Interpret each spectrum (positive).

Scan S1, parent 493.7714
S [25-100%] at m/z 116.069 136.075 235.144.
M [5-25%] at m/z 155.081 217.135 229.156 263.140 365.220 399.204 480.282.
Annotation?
By mass alone: 116.069 C5H10NO2+. No confident formula. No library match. RT 2.8 min.

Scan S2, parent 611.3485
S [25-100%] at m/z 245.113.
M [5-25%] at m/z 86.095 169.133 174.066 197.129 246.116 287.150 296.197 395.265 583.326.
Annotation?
By mass alone: 86.095 C5H12N+. No confident formula. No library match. RT 2.8 min.

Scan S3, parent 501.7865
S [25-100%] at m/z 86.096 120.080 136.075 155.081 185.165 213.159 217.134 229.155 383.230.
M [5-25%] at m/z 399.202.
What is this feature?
By mass alone: 120.080 C8H10N+, 86.096 C5H12N+. No confident formula. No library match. RT 2.8 min.

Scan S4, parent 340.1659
S [25-100%] at m/z 116.070 [C5H10NO2+] 185.107 [C12H13N2+ (C7H9NO3 lost)] 212.118 234.122 [C12H16N3O2+ (C7H6O lost)] 340.166 [C19H22N3O3+ (precursor)].
M [5-25%] at m/z 86.095 [C5H12N+] 107.047 168.052 195.092 [C13H11N2+ (C6H11NO3 lost)] 325.202.
What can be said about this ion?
Ion C19H22N3O3+, likely [M+H]+ of C19H21N3O3; structure open. This scan alone may not settle the call. (p = 0.75). RT 2.8 min.

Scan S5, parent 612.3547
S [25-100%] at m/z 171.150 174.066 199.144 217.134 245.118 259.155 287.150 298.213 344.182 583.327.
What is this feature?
By mass alone: 171.150 C9H19N2O+. No confident formula. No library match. RT 2.8 min.

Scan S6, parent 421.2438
S [25-100%] at m/z 151.122 [C9H15N2+] 207.112 [C11H15N2O2+] 215.138 [C10H19N2O3+].
M [5-25%] at m/z 152.126 179.117 [C10H15N2O+] 208.115 216.142.
W [0-5%] at m/z 136.098 137.073 169.134.
Identity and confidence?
Ion C21H33N4O5+, likely [M+H]+ of C21H32N4O5; structure open. (p = 0.84). RT 2.9 min.

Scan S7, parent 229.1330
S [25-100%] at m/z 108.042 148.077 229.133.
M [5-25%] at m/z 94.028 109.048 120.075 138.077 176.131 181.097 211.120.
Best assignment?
Best ion formula, uncertain: C14H17N2O+. This scan alone may not settle the call. RT 3.0 min.

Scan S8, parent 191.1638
S [25-100%] at m/z 115.111 [C7H15O+ (C3H8O2 lost)] 117.091 [C6H13O2+ (C4H10O lost)].
M [5-25%] at m/z 101.095 [C6H13O+ (C4H10O2 lost)] 118.109 122.088 146.095 148.075 169.076 178.088 191.168.
Best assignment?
Ion C10H23O3+, likely [M+H]+ of C10H22O3; structure open. Class: Organooxygen compounds. This scan alone may not settle the call. (p = 0.90). RT 3.0 min.

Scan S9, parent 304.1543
S [25-100%] at m/z 230.081 [C13H12NO3+ (C4H10O lost)] 286.143 [C17H20NO3+ (H2O lost)] 304.153 [C17H22NO4+ (precursor)].
M [5-25%] at m/z 130.064 [C9H8N+ (C8H14O4 lost)] 171.067 188.147 210.133 234.150 258.149 [C16H20NO2+ (CH2O2 lost)] 287.145.
Which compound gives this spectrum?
Best ion formula, uncertain: C17H22NO4+. This scan alone may not settle the call. (p = 0.87). RT 3.1 min.
Chance of each structure: Hydromorphinol, CN1CCC23c4c5ccc(O)c4OC2C(O)CCC3(O)C1C5 as [M+H]+ 0.10 | CCCCOC=c1cc2c(cc1CC)=C(O)C(C(=O)O)=CN2 as [M+H]+ 0.05 | CCc1cc2c(cc1=COCC(C)C)NC=C(C(=O)O)C=2O as [M+H]+ 0.04 | Balfourodinium, COC1=C2CC(C(C)(C)O)[O+]=C2N(C)c2c(OC)cccc21 as [M]+ 0.03 | something else 0.78

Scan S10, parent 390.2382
S [25-100%] at m/z 132.079 [C9H10N+] 188.143 [C13H18N+] 273.160 [C16H21N2O2+ (C5H11NO2 lost)] 277.154 390.239 [C21H32N3O4+ (precursor)].
M [5-25%] at m/z 120.080 [C8H10N+] 130.064 [C9H8N+] 189.146 245.164 [C15H21N2O+ (C6H11NO3 lost)] 278.157.
What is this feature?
Best ion formula, uncertain: C21H32N3O4+. (p = 0.78). RT 3.1 min.

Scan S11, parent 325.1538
S [25-100%] at m/z 120.078 [C8H10N+] 178.085 [C10H12NO2+ (C9H9NO lost)].
M [5-25%] at m/z 121.081 132.081 [C9H10N+ (C10H11NO3 lost)] 137.108 179.086 207.115 [C16H15+ (C3H6N2O3 lost)] 276.167 323.143 325.153 [C19H21N2O3+ (precursor)].
Best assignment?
Ion C19H21N2O3+, likely [M+H]+ of C19H20N2O3; structure open. (p = 0.88). RT 3.1 min.
Chance of each structure for C19H20N2O3 [M+H]+: NC(Cc1ccccc1)C(=O)N1Cc2ccccc2CC1C(=O)O 0.48 | O=C(O)C(Cc1ccccc1)NC(=O)C1Cc2ccccc2CN1 0.14 | something else 0.38

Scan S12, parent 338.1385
S [25-100%] at m/z 130.064 [C9H8N+] 274.121 [C19H16NO+ (CH2O2 + H2O lost)] 320.128 [C20H18NO3+ (H2O lost)] 321.126 338.141.
M [5-25%] at m/z 116.070 [C5H10NO2+] 146.059 [C9H8NO+ (C11H12O3 lost)] 214.059 222.129 305.109.
What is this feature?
Best ion formula, uncertain: C20H20NO4+. (p = 0.78). RT 3.1 min.

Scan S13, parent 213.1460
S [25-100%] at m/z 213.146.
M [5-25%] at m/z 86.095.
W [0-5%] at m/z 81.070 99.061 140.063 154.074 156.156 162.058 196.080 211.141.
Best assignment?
No confident formula. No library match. RT 3.1 min.

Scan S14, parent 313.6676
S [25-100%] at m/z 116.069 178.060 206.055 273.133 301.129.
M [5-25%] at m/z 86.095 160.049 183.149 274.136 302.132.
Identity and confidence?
By mass alone: 86.095 C5H12N+. No confident formula. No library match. RT 3.1 min.

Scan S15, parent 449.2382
S [25-100%] at m/z 179.117 [C10H15N2O+] 215.138 [C10H19N2O3+] 235.107 [C12H15N2O3+].
M [5-25%] at m/z 120.082 [C8H10N+] 123.053 [C6H7N2O+] 180.119 235.141 236.111 447.260 449.238 [C22H33N4O6+ (precursor)].
Identity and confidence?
Ion C22H33N4O6+, likely [M+H]+ of C22H32N4O6; structure open. (p = 0.79). RT 3.1 min.

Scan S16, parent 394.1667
S [25-100%] at m/z 156.081 [C11H10N+] 292.134 [C19H18NO2+ (C4H6O3 lost)] 304.132 [C20H18NO2+ (C3H6O3 lost)] 316.132 [C21H18NO2+ (C2H6O3 lost)] 330.150 [C22H20NO2+ (CH2O2 + H2O lost)] 334.145 [C21H20NO3+ (C2H4O2 lost)] 394.166 [C23H24NO5+ (precursor)].
M [5-25%] at m/z 103.037 [C4H7O3+] 168.076 358.147.
Best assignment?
Best ion formula, uncertain: C23H24NO5+. (p = 0.68). RT 3.2 min.

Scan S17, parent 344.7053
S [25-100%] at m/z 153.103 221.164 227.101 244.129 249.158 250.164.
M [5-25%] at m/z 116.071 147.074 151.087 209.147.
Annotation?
By mass alone: 116.071 C5H10NO2+. No confident formula. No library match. RT 3.2 min.

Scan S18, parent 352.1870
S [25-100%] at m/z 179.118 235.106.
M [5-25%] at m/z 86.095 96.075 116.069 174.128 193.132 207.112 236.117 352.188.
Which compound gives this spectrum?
By mass alone: 116.069 C5H10NO2+, 86.095 C5H12N+. Tentative formulas, best first: C17H26N3O5+ 0.14. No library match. RT 3.2 min.

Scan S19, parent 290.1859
S [25-100%] at m/z 248.138 [C13H18N3O2+ (C3H6 lost)] 290.186 [C16H24N3O2+ (precursor)].
M [5-25%] at m/z 148.085 [C8H10N3+ (C8H14O2 lost)] 168.053 176.081 [C9H10N3O+ (C7H14O lost)] 177.087 205.085 247.137.
W [0-5%] at m/z 204.076 [C10H10N3O2+ (C6H14 lost)] 249.143.
Identity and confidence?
Ion C16H24N3O2+, likely [M+H]+ of C16H23N3O2; structure open. (p = 0.70). RT 3.2 min.

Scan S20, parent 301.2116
S [25-100%] at m/z 129.066 [C5H9N2O2+ (C10H20O2 lost)] 130.048 [C5H8NO3+ (C10H21NO lost)] 147.076 [C5H11N2O3+ (C10H18O lost)] 172.168 [C10H22NO+ (C5H7NO3 lost)].
M [5-25%] at m/z 84.042 101.070 [C4H9N2O+] 155.141 [C10H19O+ (C5H10N2O3 lost)] 156.084 188.141 [C13H18N+ (C2H11NO4 lost)] 286.145.
Identity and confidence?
[M+H]+ of C15H28N2O4; a weak lead is Gln-C10:0, CCCCCCCCCC(=O)NC(CCC(N)=O)C(=O)O or something close to it. Class: Carboxylic acids and derivatives. (p = 0.66). RT 3.2 min.
Chance of each structure for C15H28N2O4 [M+H]+: Gln-C10:0, CCCCCCCCCC(=O)NC(CCC(N)=O)C(=O)O 0.21 | something else 0.79

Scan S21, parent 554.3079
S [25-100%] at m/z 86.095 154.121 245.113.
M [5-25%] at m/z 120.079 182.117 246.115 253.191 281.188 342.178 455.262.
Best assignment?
By mass alone: 86.095 C5H12N+. No confident formula. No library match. RT 3.2 min.

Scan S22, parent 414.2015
S [25-100%] at m/z 182.116 [C10H16NO2+] 368.197 [C21H26N3O3+ (CH2O2 lost)] 386.206 [C21H28N3O4+ (CO lost)] 414.201 [C22H28N3O5+ (precursor)].
M [5-25%] at m/z 136.111 [C9H14N+] 169.078 172.135 188.069 [C11H10NO2+] 215.083 [C17H11+ (C5H17N3O5 lost)] 340.203 [C20H26N3O2+ (C2H2O3 lost)].
Annotation?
Ion C22H28N3O5+, likely [M+H]+ of C22H27N3O5; structure open. (p = 0.76). RT 3.2 min.

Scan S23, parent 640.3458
S [25-100%] at m/z 183.148 [C10H19N2O+] 192.077 [C9H10N3O2+] 211.144 [C11H19N2O2+] 220.071 [C10H10N3O3+] 287.150 315.145 326.207 360.191 412.196 [C21H26N5O4+].
M [5-25%] at m/z 116.069 [C5H10NO2+].
Best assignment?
Ion C32H46N7O7+, likely [M+H]+ of C32H45N7O7; structure open. (p = 0.80). RT 3.3 min.

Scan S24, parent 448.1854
S [25-100%] at m/z 116.069 [C5H10NO2+] 168.078 [C12H10N+] 169.076 [C11H9N2+] 188.071 [C11H10NO2+] 206.116 [C12H16NO2+] 402.182 [C24H24N3O3+ (CH2O2 lost)] 420.193 [C24H26N3O4+ (CO lost)] 448.186 [C25H26N3O5+ (precursor)].
M [5-25%] at m/z 130.063 [C9H8N+] 216.103.
Annotation?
Best ion formula, uncertain: C25H26N3O5+. (p = 0.82). RT 3.3 min.

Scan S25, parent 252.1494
S [25-100%] at m/z 123.090 [C7H11N2+ (C9H7N lost)] 130.064 [C9H8N+ (C7H10N2 lost)] 252.150 [C16H18N3+ (precursor)].
M [5-25%] at m/z 125.068 131.068 140.049 [C10H6N+ (C6H12N2 lost)] 167.120.
W [0-5%] at m/z 110.094 131.090 204.139.
What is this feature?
Ion C16H18N3+, likely [M+H]+ of C16H17N3; structure open. Class: Indoles and derivatives. This scan alone may not settle the call. (p = 0.72). RT 3.3 min.

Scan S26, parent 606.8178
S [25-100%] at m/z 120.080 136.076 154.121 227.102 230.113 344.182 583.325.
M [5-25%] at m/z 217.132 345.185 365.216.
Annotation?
No confident formula. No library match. RT 3.4 min.

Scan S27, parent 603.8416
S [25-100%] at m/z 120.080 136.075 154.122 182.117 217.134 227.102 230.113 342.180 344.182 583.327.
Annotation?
By mass alone: 120.080 C8H10N+. No confident formula. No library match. RT 3.4 min.

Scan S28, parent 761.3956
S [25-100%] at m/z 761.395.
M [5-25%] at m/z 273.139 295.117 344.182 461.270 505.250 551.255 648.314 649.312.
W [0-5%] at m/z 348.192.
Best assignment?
Ion C37H54N8NaO8+, likely [M+Na]+ of C37H54N8O8; structure open. Another ion of the same compound would help confirm this. (p = 0.74). RT 3.4 min.

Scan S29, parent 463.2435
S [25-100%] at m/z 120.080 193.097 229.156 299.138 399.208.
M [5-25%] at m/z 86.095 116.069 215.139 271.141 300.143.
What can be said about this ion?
By mass alone: 116.069 C5H10NO2+, 86.095 C5H12N+. Tentative formulas, best first: C24H35N2O7+ 0.16. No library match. RT 3.4 min.

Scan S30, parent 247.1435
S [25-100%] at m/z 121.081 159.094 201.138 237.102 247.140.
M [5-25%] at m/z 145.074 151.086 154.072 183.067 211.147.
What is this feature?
Best ion formula, uncertain: C14H19N2O2+. RT 3.5 min.

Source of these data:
Source given for the study: Escherichia coli
Instrument: maXis 4G
Preparation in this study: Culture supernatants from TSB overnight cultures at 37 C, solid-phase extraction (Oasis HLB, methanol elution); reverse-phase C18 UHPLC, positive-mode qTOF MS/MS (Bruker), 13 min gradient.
Material: culture supernatant
Medium: tryptic soy broth
Extract: solid-phase extraction, methanol eluate
Data set: AMG Bloom Attack
